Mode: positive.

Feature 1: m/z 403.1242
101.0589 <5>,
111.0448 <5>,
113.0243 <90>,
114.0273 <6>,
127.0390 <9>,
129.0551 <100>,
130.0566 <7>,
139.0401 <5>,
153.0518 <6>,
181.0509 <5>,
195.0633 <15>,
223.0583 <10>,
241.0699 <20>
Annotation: Likely formula C17H22O11 ([M+H]+, ion C17H23O11+). tR 1.1 min.
Peak assignments: m/z 111.0448 C6H7O2+; m/z 113.0243 C5H5O3+; m/z 127.0390 C6H7O3+; m/z 129.0551 C6H9O3+; m/z 139.0401 C7H7O3+; m/z 181.0509 C9H9O4+

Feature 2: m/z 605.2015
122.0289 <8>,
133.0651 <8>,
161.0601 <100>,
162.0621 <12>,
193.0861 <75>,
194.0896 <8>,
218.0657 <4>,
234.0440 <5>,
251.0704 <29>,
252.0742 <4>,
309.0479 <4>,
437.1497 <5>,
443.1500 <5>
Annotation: Not annotated. tR 3.2 min.

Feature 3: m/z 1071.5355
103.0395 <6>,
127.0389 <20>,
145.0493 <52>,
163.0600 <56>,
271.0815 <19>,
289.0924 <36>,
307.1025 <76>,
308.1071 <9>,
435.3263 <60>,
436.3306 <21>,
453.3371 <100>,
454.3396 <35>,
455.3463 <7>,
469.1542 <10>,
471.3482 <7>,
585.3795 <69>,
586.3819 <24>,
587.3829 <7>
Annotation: Best ion formula, uncertain: C53H83O22+. tR 4.7 min.
Peak assignments: m/z 103.0395 C4H7O3+; m/z 127.0389 C6H7O3+; m/z 145.0493 C6H9O4+; m/z 163.0600 C6H11O5+; m/z 271.0815 C12H15O7+; m/z 289.0924 C12H17O8+; m/z 307.1025 C12H19O9+; m/z 435.3263 C30H43O2+; m/z 453.3371 C30H45O3+; m/z 471.3482 C30H47O4+

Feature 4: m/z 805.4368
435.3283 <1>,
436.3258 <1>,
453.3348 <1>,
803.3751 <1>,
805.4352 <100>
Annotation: Best ion formula, uncertain: C43H65O14+. tR 5.1 min.

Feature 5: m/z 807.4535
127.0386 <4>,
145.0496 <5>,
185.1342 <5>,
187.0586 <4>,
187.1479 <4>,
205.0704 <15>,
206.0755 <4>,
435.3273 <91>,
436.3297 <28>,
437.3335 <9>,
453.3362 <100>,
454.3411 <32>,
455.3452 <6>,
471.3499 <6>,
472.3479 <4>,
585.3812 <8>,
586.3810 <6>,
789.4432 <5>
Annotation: Best ion formula, uncertain: C43H67O14+. tR 5.3 min.
Peak assignments: m/z 127.0386 C6H7O3+; m/z 145.0496 C6H9O4+; m/z 205.0704 C8H13O6+; m/z 435.3273 C30H43O2+; m/z 453.3362 C30H45O3+; m/z 471.3499 C30H47O4+; m/z 585.3812 C35H53O7+; m/z 789.4432 C43H65O13+ (loss of H2O)

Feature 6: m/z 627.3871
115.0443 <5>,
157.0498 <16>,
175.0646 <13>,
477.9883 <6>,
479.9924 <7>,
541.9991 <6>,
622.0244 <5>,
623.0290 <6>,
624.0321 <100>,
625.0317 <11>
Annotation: Best ion formula, uncertain: C31H52N6NaO6+. This ion alone may not settle the call. Much of the strong signal is not assigned to this ion. tR 5.9 min.

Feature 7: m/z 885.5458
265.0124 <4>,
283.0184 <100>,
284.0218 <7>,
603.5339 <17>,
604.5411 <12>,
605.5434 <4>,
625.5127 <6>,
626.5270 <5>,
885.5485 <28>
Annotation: The ion is C45H83NaO13P+. tR 8.4 min.

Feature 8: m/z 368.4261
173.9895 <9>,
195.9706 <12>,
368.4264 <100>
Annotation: Best ion formula, uncertain: C25H54N+. A better scan would help confirm this. tR 12.7 min.

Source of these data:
Source given for the study: food metagenome
Instrument: maXis
Study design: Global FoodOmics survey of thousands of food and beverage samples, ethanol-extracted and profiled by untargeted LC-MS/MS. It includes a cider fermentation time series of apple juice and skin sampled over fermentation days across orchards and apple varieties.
Extract: ethanol-water
Material: beverage
Method: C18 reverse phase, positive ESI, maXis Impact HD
Project: GFOP - Food - Plate1-26;28
Accession: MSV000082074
